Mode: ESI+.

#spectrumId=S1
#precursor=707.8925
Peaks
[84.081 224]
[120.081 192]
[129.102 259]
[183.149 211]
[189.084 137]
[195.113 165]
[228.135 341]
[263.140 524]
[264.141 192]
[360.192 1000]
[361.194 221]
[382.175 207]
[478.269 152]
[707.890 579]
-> By mass alone: 129.102 C6H13N2O+, 120.081 C8H10N+, 84.081 C5H10N+. Possible markers: 120.081 (phenylalanine immonium), 84.081 (lysine or pipecolate immonium). It comes off at 4.2 min.

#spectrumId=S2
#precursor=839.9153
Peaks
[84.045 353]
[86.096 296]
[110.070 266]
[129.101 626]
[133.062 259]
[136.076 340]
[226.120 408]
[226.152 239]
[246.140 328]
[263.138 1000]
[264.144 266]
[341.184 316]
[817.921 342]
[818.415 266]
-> By mass alone: 136.076 C8H10NO+, 86.096 C5H12N+, 84.045 C4H6NO+. Possible markers: 136.076 (tyrosine immonium), 86.096 (leucine or isoleucine immonium), 84.045 (glutamate or glutamine fragment). It comes off at 4.0 min.

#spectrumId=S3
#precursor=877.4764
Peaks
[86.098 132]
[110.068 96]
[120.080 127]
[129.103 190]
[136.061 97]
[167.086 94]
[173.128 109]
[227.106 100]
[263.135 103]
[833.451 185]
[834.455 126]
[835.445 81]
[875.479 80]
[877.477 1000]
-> Ion formula probably C43H66N8NaO10+. This scan alone may not settle the call. It comes off at 4.0 min.
Peak assignments: 110.068 C3H9N3Na+; 120.080 C8H10N+; 129.103 C6H13N2O+; 167.086 C13H11+; 173.128 C8H17N2O2+; 227.106 C15H15O2+; 834.455 C41H63N8NaO9+•; 835.445 C41H62N7NaO10+•; 877.477 precursor

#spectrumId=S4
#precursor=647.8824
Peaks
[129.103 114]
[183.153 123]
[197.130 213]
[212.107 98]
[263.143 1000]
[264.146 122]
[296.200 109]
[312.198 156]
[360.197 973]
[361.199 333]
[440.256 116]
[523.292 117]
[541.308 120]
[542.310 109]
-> Unassigned. It comes off at 4.2 min.

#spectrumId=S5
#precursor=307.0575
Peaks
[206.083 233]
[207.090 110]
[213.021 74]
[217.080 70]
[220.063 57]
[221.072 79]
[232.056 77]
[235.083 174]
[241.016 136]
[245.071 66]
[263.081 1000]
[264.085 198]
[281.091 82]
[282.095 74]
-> The ion is C16H12NaO5+. This ion alone may not settle the call. Much of the strong signal is not assigned to this ion. It comes off at 4.1 min.

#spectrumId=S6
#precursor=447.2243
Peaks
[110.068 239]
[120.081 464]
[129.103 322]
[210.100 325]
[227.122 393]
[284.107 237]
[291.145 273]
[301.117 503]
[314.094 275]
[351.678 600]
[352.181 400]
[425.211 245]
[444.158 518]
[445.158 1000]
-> By mass alone: 120.081 C8H10N+. Possible markers: 120.081 (phenylalanine immonium). It comes off at 4.0 min.

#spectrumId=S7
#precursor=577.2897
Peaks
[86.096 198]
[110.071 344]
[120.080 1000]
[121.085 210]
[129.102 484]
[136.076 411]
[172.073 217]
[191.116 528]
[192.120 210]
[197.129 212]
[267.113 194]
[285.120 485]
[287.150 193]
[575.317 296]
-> By mass alone: 120.080 C8H10N+, 86.096 C5H12N+. Possible markers: 120.080 (phenylalanine immonium), 86.096 (leucine or isoleucine immonium). It comes off at 4.1 min.

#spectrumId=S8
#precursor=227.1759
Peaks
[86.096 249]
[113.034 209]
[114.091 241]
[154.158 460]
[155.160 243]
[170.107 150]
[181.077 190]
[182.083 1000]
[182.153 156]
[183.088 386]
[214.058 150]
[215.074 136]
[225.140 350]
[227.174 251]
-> Ion formula probably C12H23N2O2+. This scan alone may not settle the call. Much of the strong signal is not assigned to this ion. It comes off at 3.8 min.

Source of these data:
Listed for the study as a whole: Staphylococcus aureus, Staphylococcus haemolyticus, Acinetobacter pittii, Pantoea conspicua
Instrument: maXis
Run details: extract: 50% methanol; material: bacterial isolate extract; method: C18 reversed phase, positive mode, maXis Impact
Title: Metabolome vs Metagenome Project
Tags: Bacteria, ISS
Repository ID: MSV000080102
